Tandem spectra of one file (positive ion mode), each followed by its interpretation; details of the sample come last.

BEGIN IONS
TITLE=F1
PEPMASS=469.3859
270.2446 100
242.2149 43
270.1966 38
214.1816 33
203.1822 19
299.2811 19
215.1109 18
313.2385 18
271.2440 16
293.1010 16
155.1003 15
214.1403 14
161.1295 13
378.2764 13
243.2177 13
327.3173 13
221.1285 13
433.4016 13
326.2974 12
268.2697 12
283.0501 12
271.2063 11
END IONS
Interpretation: Tentative composition C26H54NaO5+. This ion alone may not settle the call. Some main peaks are unassigned, so the spectrum may be mixed. RT = 516 s

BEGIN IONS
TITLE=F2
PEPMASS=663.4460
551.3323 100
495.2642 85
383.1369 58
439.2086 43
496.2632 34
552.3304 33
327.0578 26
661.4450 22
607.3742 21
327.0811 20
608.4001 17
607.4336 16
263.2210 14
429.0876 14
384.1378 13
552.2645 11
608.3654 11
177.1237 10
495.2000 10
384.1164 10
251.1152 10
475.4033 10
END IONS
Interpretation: Composition C42H64O4P+; not identified further. A better scan would help confirm this. RT = 520 s

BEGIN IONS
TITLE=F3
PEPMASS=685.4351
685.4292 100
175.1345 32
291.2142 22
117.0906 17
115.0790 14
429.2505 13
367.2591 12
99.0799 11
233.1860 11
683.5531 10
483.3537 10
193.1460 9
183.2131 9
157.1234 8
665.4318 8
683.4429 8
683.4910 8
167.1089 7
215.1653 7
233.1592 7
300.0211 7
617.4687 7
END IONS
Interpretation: Tentative composition C42H63NaO4P+. This ion alone may not settle the call. RT = 521 s

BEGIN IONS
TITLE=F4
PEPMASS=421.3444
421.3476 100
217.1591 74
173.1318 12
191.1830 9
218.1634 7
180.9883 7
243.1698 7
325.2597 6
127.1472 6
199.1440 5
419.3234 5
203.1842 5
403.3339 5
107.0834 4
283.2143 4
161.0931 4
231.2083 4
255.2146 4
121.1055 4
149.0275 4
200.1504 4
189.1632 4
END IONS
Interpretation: Composition C30H45O+; not identified further. A better scan would help confirm this. RT = 521 s.
Peak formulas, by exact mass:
- m/z 127.1472 C9H19+
- m/z 173.1318 C13H17+
- m/z 189.1632 C14H21+
- m/z 217.1591 C15H21O+
- m/z 231.2083 C17H27+
- m/z 403.3339 C30H43+ (H2O lost)
- m/z 421.3476 C30H45O+ (precursor)

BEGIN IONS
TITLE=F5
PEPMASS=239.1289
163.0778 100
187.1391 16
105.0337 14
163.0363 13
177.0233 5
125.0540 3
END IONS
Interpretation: Composition C13H19O4+; not identified further. A better scan would help confirm this. Some main peaks are unassigned, so the spectrum may be mixed. RT = 522 s

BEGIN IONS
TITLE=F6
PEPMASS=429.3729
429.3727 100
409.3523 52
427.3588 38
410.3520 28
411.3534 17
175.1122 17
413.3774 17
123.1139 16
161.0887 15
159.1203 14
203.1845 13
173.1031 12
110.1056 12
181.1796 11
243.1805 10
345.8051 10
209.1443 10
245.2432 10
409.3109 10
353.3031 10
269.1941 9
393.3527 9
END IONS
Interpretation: Tentative composition C29H49O2+. A better scan would help confirm this. RT = 523 s

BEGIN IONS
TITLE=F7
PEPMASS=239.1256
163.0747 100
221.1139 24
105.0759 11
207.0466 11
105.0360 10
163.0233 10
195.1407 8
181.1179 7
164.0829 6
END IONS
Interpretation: Likely formula C13H18O4 ([M+H]+, ion C13H19O4+). Class: Benzene and substituted derivatives. A better scan would help confirm this. RT = 524 s.
Structure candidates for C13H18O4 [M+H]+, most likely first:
- 1-(2-hydroxypropoxy)propan-2-yl benzoate, CC(O)COCC(C)OC(=O)c1ccccc1 30%
- 3-(3-hydroxypropoxy)propyl benzoate, O=C(OCCCOCCCO)c1ccccc1 11%
- 2-(2-hydroxypropoxy)propyl benzoate, CC(O)COC(C)COC(=O)c1ccccc1 5%
- 1-(1-hydroxypropan-2-yloxy)propan-2-yl benzoate, CC(CO)OCC(C)OC(=O)c1ccccc1 5%
- 2-(1-hydroxypropan-2-yloxy)propyl benzoate, CC(CO)OC(C)COC(=O)c1ccccc1 3%
- not listed 46%
Peak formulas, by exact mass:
- m/z 163.0747 C10H11O2+ (C3H8O2 lost)

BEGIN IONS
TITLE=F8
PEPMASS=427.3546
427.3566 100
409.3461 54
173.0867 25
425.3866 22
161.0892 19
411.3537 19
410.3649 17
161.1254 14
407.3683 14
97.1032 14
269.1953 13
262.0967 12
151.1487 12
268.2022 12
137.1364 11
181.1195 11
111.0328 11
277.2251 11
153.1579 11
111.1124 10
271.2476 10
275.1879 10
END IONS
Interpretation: Tentative composition C29H47O2+. Some main peaks are unassigned, so the spectrum may be mixed. RT = 524 s

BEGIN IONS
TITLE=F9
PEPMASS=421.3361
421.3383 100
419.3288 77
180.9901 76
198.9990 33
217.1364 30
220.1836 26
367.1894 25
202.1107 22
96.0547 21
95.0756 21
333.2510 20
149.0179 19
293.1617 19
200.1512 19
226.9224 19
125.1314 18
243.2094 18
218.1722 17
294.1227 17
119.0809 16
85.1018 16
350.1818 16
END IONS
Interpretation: By mass alone: 125.1314 C9H17+, 85.1018 C6H13+. RT = 524 s

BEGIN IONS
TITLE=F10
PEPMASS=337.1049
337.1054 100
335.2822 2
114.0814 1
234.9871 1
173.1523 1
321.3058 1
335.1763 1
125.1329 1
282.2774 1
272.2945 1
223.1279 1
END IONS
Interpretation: Tentative composition C18H18NaO5+. This ion alone may not settle the call. RT = 525 s

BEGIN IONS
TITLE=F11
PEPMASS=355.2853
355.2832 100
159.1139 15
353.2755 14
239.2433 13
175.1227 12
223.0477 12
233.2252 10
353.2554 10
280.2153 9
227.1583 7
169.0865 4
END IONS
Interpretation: Tentative composition C21H39O4+. A better scan would help confirm this. RT = 527 s

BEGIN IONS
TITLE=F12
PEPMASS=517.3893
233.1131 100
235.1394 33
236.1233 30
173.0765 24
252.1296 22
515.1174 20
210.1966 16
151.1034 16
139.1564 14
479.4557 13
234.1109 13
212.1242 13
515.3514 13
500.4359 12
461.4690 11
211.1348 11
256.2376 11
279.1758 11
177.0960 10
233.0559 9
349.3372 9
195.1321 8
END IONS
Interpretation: Tentative composition C30H54NaO5+. A better scan would help confirm this. RT = 528 s

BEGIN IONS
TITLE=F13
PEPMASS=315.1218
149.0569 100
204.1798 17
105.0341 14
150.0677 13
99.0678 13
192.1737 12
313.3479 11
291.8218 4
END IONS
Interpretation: Composition C18H19O5+; not identified further. A better scan would help confirm this. Some main peaks are unassigned, so the spectrum may be mixed. RT = 530 s

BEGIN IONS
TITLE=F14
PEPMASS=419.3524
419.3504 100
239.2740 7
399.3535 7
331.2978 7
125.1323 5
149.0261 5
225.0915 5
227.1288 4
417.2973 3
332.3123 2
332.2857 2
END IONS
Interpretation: Tentative composition C27H47O3+. A better scan would help confirm this. RT = 532 s

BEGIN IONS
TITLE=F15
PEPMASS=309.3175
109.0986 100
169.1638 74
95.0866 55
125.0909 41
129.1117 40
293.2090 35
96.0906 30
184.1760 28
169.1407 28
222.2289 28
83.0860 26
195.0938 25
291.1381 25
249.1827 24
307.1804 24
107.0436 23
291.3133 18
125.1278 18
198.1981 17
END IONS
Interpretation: Tentative composition C21H41O+. A better scan would help confirm this. Some main peaks are unassigned, so the spectrum may be mixed. RT = 533 s

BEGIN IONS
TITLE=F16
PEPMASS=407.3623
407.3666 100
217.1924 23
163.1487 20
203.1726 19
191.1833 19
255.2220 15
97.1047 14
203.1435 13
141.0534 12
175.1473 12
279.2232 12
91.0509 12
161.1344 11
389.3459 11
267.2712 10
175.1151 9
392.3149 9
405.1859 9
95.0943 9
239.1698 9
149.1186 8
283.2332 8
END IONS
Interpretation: Tentative composition C30H47+. A better scan would help confirm this. RT = 536 s

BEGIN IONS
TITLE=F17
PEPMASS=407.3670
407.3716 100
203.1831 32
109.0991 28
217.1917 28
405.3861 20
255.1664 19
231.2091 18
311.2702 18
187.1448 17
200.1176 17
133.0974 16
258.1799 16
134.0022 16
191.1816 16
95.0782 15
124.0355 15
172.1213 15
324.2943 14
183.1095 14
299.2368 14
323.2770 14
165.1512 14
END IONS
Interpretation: Tentative composition C30H47+. A better scan would help confirm this. Some main peaks are unassigned, so the spectrum may be mixed. RT = 536 s

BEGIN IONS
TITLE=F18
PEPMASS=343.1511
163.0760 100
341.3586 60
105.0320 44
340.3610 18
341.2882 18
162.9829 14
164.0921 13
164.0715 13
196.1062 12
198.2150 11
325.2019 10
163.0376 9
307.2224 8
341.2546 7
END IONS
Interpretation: Likely Di(propylene glycol) dibenzoate, CC(COCC(C)OC(=O)c1ccccc1)OC(=O)c1ccccc1 or a close isomer (C20H22O5, [M+H]+). Some main peaks are unassigned, so the spectrum may be mixed. RT = 537 s

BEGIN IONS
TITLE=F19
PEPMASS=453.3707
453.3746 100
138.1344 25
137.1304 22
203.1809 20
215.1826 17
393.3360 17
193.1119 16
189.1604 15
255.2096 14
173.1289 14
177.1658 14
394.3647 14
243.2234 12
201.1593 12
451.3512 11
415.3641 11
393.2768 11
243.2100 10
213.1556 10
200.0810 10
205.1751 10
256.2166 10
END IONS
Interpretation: Composition C31H49O2+; not identified further. A better scan would help confirm this. Some main peaks are unassigned, so the spectrum may be mixed. RT = 537 s

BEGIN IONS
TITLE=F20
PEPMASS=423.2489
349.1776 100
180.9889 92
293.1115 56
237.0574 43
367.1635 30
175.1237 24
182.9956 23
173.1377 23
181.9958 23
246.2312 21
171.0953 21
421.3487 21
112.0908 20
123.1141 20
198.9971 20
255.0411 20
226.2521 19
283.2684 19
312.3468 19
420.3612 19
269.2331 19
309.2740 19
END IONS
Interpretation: Tentative composition C20H40O7P+. RT = 538 s

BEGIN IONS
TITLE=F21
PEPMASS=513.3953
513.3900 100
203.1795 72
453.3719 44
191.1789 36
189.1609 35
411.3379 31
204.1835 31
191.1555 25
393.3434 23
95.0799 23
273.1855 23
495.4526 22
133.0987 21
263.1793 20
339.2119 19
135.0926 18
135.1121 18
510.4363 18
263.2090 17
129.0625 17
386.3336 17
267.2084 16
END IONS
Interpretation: Composition C33H53O4+; not identified further. A better scan would help confirm this. RT = 538 s

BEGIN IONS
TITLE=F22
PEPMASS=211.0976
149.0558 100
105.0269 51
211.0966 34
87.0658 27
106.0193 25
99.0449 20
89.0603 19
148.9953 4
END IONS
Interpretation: Composition C11H15O4+; not identified further. A better scan would help confirm this. Some main peaks are unassigned, so the spectrum may be mixed. RT = 542 s

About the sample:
Source: Homo sapiens
MS platform: maXis
Study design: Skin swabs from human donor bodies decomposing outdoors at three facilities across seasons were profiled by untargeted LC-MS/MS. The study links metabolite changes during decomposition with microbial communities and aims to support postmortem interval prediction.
Extract: 80% methanol
Treatment: decomposition of donor body outdoors
Material: skin swab
Clinical group: deceased
Method: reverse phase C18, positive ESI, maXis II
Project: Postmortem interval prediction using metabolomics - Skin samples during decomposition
